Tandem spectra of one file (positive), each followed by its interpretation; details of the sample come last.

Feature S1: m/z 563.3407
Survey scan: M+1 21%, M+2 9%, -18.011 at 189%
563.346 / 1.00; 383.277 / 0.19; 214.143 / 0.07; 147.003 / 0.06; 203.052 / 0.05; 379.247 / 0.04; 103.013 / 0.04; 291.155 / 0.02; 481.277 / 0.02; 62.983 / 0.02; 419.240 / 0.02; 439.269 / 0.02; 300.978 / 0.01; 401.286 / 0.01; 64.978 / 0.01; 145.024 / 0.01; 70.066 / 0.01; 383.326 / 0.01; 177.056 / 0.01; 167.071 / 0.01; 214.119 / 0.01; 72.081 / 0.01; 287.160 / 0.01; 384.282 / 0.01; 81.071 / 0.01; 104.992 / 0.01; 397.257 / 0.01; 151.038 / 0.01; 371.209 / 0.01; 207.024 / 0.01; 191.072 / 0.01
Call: Neutral losses: C6H12O6 to 383.277. Fragments with one fitting formula: 70.066 C4H8N+. Formula candidates: C26H52N4O5PS+ (92% of fragment height). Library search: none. RT = 5.9 min Collision energy 40.

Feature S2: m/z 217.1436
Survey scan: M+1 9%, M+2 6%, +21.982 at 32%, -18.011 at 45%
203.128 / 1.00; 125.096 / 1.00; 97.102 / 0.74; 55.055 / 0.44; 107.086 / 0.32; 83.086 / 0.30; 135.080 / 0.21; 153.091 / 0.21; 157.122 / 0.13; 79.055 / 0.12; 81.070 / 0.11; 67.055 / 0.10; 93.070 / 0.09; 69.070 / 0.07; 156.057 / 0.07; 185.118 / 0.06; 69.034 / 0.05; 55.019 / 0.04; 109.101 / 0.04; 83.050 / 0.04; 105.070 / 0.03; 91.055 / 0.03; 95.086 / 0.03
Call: Tentatively Dimethyl azelate, COC(=O)CCCCCCCC(=O)OC (C11H20O4, [M+H]+). Class: Fatty Acyls. Estimated probability 0.70. RT = 5.8 min Collision energy 40.
Structure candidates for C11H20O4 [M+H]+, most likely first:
Dimethyl azelate, COC(=O)CCCCCCCC(=O)OC 70%
10-Methoxy-10-oxodecanoic acid, COC(=O)CCCCCCCCC(=O)O 4%
other 26%
Assigned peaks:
203.128 C10H19O4+
185.118 C10H17O3+
157.122 C9H17O2+
153.091 C9H13O2+
135.080 C9H11O+
125.096 C8H13O+
107.086 C8H11+
97.102 C7H13+
93.070 C7H9+
83.086 C6H11+
81.070 C6H9+
79.055 C6H7+
69.070 C5H9+
69.034 C4H5O+
67.055 C5H7+
55.055 C4H7+

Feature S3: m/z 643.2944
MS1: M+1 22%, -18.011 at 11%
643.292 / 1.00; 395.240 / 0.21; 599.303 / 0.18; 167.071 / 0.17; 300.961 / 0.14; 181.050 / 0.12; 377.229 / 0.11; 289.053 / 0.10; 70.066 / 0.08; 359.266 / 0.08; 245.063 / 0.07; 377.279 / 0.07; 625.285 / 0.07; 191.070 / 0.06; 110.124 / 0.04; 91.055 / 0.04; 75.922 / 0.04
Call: Neutral losses: H2O to 625.285. Fragments with one fitting formula: 167.071 C9H11O3+, 91.055 C7H7+, 70.066 C4H8N+. Often a marker: 91.055 (benzyl or tropylium), 70.066 (proline immonium); isomers are possible. No formula scored well. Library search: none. RT = 5.9 min Collision energy 40.

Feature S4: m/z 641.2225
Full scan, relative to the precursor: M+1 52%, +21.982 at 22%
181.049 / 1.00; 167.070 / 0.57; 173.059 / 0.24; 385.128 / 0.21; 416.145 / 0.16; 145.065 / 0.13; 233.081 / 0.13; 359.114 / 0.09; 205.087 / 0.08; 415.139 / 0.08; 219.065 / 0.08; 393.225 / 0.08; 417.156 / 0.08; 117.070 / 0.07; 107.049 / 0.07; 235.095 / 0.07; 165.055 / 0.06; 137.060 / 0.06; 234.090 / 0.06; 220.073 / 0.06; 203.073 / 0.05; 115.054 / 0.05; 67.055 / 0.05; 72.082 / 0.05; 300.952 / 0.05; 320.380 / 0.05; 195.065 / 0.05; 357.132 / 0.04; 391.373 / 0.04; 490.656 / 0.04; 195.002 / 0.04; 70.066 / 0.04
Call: Likely formula C33H36O13 ([M+H]+, ion C33H37O13+). Class: Furanoid lignans. Estimated probability 0.76. RT = 5.9 min Collision energy 40.
Assigned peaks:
417.156 C22H25O8+
415.139 C22H23O8+
385.128 C21H21O7+
359.114 C19H19O7+
233.081 C13H13O4+
219.065 C12H11O4+
205.087 C12H13O3+
195.065 C10H11O4+
181.049 C9H9O4+
173.059 C11H9O2+
167.070 C9H11O3+
165.055 C9H9O3+
145.065 C10H9O+
137.060 C8H9O2+
117.070 C9H9+
115.054 C9H7+
107.049 C7H7O+
67.055 C5H7+

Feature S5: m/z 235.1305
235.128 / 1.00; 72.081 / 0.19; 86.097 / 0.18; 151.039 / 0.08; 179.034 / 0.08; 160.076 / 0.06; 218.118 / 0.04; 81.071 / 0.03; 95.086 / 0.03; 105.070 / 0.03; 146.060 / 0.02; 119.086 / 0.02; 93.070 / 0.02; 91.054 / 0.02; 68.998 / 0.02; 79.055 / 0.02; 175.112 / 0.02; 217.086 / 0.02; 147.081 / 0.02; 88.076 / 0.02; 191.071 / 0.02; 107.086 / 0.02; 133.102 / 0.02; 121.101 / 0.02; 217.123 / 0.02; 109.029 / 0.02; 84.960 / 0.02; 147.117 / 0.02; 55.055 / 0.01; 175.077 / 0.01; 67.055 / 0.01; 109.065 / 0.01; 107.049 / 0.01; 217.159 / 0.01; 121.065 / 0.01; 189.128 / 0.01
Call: Fragments with one fitting formula: 121.101 C9H13+, 107.086 C8H11+, 95.086 C7H11+, 93.070 C7H9+, 88.076 C4H10NO+, 86.097 C5H12N+, 81.071 C6H9+, 79.055 C6H7+, 72.081 C4H10N+, 67.055 C5H7+, 55.055 C4H7+. Often a marker: 86.097 (leucine or isoleucine immonium); isomers are possible. No formula scored well. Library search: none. The spectrum may be mixed. RT = 5.8 min Collision energy 40.

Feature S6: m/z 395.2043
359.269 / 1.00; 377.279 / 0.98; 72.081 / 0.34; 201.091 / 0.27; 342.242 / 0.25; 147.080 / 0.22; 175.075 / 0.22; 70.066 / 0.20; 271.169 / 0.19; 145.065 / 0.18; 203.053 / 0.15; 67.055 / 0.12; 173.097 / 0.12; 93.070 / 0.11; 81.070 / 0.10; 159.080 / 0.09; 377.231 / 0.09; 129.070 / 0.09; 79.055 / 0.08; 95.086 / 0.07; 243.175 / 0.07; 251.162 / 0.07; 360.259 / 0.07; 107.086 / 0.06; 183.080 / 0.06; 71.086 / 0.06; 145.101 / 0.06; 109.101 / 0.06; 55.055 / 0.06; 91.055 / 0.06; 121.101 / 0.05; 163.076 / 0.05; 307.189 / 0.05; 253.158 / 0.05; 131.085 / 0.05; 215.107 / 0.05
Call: Fragments with one fitting formula: 145.101 C11H13+, 131.085 C10H11+, 129.070 C10H9+, 121.101 C9H13+, 109.101 C8H13+, 107.086 C8H11+, 95.086 C7H11+, 93.070 C7H9+, 91.055 C7H7+, 81.070 C6H9+, 79.055 C6H7+, 72.081 C4H10N+, 71.086 C5H11+, 70.066 C4H8N+, 67.055 C5H7+, 55.055 C4H7+. Often a marker: 70.066 (proline immonium); isomers are possible. No formula scored well. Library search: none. The spectrum may be mixed. RT = 5.9 min Collision energy 40.

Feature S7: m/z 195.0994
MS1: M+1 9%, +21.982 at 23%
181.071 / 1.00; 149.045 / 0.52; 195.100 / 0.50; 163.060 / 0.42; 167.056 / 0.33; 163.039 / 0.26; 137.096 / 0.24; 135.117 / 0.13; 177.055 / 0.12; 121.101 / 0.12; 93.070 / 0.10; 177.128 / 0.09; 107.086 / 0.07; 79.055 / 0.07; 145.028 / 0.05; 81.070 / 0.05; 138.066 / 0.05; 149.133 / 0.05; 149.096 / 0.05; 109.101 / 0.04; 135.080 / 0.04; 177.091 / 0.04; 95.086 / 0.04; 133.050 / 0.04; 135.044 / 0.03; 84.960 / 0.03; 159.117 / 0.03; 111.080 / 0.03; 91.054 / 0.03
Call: Tentative composition C9H16NaO3+. Possibly formed in the source. Much of the strong signal is not assigned to this ion. RT = 5.9 min Collision energy 40.

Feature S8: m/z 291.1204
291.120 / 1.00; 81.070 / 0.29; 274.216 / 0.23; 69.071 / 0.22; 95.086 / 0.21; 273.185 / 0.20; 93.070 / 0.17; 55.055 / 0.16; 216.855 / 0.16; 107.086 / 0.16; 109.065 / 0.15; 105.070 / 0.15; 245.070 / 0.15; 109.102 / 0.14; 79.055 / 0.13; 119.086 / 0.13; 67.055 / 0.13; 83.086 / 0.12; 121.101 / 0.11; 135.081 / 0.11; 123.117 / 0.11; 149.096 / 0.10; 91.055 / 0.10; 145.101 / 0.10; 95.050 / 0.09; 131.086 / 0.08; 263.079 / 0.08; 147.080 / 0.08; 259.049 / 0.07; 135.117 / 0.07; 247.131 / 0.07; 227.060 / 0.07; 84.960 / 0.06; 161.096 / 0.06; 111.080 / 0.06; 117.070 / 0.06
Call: Likely formula C14H20O5 ([M+Na]+, ion C14H20NaO5+). Estimated probability 0.75. The spectrum may be mixed. RT = 5.9 min Collision energy 40.
Assigned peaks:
291.120 C14H20NaO5+ (precursor)
247.131 C13H20NaO3+
161.096 C11H13O+
149.096 C10H13O+
147.080 C10H11O+
145.101 C11H13+
135.117 C10H15+
135.081 C9H11O+
131.086 C10H11+
123.117 C9H15+
121.101 C9H13+
119.086 C9H11+
117.070 C9H9+
111.080 C7H11O+
109.102 C8H13+
109.065 C7H9O+
107.086 C8H11+
105.070 C8H9+
95.086 C7H11+
95.050 C6H7O+
93.070 C7H9+
91.055 C7H7+
83.086 C6H11+
81.070 C6H9+
79.055 C6H7+
69.071 C5H9+
67.055 C5H7+
55.055 C4H7+

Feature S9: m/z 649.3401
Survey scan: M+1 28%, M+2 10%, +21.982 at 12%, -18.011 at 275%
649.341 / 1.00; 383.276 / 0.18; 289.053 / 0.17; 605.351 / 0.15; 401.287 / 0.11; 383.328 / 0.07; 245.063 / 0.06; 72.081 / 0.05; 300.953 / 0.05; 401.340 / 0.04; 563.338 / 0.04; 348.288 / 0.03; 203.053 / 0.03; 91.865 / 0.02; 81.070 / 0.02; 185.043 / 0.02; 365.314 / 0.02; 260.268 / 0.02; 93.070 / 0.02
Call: Tentative composition C29H54NaO14+. This ion alone may not settle the call. Estimated probability 0.57. RT = 5.8 min Collision energy 40.
Assigned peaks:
649.341 C29H54NaO14+ (precursor)
605.351 C28H54NaO12+
401.340 C25H46NaO2+
401.287 C20H42NaO6+
383.328 C25H44NaO+
383.276 C20H40NaO5+
289.053 C9H14NaO9+
245.063 C8H14NaO7+
203.053 C6H12NaO6+
185.043 C6H10NaO5+
93.070 C7H9+
81.070 C6H9+

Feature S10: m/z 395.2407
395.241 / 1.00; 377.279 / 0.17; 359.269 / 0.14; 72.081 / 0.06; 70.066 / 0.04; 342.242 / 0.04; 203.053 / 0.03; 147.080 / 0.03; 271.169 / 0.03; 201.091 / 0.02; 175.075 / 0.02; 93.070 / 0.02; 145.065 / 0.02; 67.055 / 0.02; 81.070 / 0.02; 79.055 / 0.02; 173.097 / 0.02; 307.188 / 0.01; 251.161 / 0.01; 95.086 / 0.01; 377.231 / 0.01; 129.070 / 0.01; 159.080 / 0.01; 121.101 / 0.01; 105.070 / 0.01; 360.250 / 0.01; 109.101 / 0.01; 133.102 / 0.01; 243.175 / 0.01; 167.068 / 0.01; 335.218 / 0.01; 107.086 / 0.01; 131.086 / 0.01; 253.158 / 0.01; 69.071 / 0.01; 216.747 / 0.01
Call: Fragments with one fitting formula: 133.102 C10H13+, 131.086 C10H11+, 129.070 C10H9+, 121.101 C9H13+, 109.101 C8H13+, 107.086 C8H11+, 105.070 C8H9+, 95.086 C7H11+, 93.070 C7H9+, 81.070 C6H9+, 79.055 C6H7+, 72.081 C4H10N+, 70.066 C4H8N+, 69.071 C5H9+, 67.055 C5H7+. Often a marker: 70.066 (proline immonium); isomers are possible. No formula scored well. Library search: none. The spectrum may be mixed. RT = 5.9 min Collision energy 40.

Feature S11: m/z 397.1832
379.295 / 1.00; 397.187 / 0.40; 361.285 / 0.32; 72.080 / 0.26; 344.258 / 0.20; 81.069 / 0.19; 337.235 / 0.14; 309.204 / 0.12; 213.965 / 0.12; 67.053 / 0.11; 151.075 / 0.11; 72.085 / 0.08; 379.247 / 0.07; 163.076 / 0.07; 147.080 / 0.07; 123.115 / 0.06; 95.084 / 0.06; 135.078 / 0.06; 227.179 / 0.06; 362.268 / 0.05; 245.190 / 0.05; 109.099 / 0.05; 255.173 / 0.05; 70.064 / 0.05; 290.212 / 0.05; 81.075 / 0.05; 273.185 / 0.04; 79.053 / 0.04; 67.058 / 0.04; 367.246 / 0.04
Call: Tentative composition C18H30NaO8+. This spectrum alone may not be enough to confirm it. The spectrum may be mixed. RT = 5.9 min Collision energy 40.

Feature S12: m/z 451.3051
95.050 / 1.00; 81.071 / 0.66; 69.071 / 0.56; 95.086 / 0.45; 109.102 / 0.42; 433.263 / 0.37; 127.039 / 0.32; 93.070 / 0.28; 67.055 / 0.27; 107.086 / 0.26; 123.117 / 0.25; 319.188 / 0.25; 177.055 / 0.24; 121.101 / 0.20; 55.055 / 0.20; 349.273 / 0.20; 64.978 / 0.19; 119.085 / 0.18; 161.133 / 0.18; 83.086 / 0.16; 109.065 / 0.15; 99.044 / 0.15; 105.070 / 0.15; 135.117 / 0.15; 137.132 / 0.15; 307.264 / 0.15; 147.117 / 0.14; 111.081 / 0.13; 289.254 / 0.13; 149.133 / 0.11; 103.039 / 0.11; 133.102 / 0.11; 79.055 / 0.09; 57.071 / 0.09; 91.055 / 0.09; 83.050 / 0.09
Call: Formula candidates: C26H43O6+ (82% of fragment height). If right, neutral C26H42O6, [M+H]+. Assuming C26H43O6+: assigned ions: 307.264 C20H35O2+, 289.254 C20H33O+, 177.055 C10H9O3+, 161.133 C12H17+, 149.133 C11H17+, 147.117 C11H15+, 137.132 C10H17+, 135.117 C10H15+, 133.102 C10H13+, 127.039 C6H7O3+, 123.117 C9H15+, 121.101 C9H13+, 119.085 C9H11+, 111.081 C7H11O+, 109.102 C8H13+, 109.065 C7H9O+, 107.086 C8H11+, 105.070 C8H9+, 103.039 C4H7O3+, 99.044 C5H7O2+, 95.086 C7H11+, 95.050 C6H7O+, 93.070 C7H9+, 91.055 C7H7+, 83.086 C6H11+, 83.050 C5H7O+, 81.071 C6H9+, 79.055 C6H7+, 69.071 C5H9+, 67.055 C5H7+, 57.071 C4H9+, 55.055 C4H7+. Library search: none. The spectrum may be mixed. RT = 5.9 min Collision energy 40.

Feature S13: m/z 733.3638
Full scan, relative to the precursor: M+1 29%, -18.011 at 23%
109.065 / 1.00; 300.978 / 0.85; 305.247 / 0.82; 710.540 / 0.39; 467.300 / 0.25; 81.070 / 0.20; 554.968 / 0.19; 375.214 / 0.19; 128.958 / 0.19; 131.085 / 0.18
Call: Fragments with one fitting formula: 109.065 C7H9O+, 81.070 C6H9+. No formula scored well. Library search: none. RT = 5.9 min Collision energy 40.

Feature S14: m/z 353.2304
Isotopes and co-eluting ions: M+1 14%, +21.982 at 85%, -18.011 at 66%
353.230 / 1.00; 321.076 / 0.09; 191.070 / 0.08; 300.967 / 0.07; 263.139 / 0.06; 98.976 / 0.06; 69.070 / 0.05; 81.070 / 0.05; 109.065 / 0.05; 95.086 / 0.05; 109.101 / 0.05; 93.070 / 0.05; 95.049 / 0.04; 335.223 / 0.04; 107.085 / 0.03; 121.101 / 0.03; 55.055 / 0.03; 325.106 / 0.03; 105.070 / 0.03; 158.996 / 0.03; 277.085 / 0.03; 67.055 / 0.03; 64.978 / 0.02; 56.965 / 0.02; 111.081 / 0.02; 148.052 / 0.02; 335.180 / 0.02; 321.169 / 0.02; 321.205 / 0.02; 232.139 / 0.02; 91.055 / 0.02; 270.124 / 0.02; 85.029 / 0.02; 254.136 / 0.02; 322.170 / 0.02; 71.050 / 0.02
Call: Neutral losses: CH4O to 321.205. Fragments with one fitting formula: 121.101 C9H13+, 111.081 C7H11O+, 109.101 C8H13+, 109.065 C7H9O+, 107.085 C8H11+, 105.070 C8H9+, 95.086 C7H11+, 95.049 C6H7O+, 93.070 C7H9+, 91.055 C7H7+, 85.029 C4H5O2+, 81.070 C6H9+, 71.050 C4H7O+, 69.070 C5H9+, 67.055 C5H7+, 55.055 C4H7+. Often a marker: 91.055 (benzyl or tropylium); isomers are possible. No formula scored well. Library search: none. RT = 5.9 min Collision energy 40.

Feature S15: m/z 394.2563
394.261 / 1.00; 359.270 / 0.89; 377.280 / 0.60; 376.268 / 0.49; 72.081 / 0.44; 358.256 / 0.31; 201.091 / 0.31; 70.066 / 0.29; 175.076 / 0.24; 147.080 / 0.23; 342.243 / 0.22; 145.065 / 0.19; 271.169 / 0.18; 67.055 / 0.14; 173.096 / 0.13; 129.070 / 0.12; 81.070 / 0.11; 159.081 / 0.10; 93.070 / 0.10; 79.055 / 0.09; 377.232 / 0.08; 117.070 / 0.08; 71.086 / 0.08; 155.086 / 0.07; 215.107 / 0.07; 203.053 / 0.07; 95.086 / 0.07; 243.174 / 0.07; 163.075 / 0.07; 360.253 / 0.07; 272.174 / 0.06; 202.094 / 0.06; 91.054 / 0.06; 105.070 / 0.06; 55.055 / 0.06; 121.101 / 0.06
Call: Fragments with one fitting formula: 155.086 C12H11+, 129.070 C10H9+, 121.101 C9H13+, 117.070 C9H9+, 105.070 C8H9+, 95.086 C7H11+, 93.070 C7H9+, 91.054 C7H7+, 81.070 C6H9+, 79.055 C6H7+, 72.081 C4H10N+, 71.086 C5H11+, 70.066 C4H8N+, 67.055 C5H7+, 55.055 C4H7+. Often a marker: 70.066 (proline immonium); isomers are possible. No formula scored well. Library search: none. The spectrum may be mixed. RT = 5.9 min Collision energy 40.

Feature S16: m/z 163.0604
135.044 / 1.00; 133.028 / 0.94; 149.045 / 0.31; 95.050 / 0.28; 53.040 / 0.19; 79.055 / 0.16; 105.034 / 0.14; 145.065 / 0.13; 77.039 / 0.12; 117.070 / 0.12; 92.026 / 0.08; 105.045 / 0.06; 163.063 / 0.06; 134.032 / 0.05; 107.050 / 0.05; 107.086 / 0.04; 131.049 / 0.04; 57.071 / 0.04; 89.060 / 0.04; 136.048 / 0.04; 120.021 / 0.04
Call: The ion is C6H11O5+. Possibly formed in the source. The spectrum may be mixed. RT = 5.9 min Collision energy 40.

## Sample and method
Organism: Triticum aestivum
MS platform: Thermo Q Exactive HF-X Orbitrap
Material: grain
Strain: Zhoumai 22
Extract: 80% methanol
Method: positive polarity, C18
Sample: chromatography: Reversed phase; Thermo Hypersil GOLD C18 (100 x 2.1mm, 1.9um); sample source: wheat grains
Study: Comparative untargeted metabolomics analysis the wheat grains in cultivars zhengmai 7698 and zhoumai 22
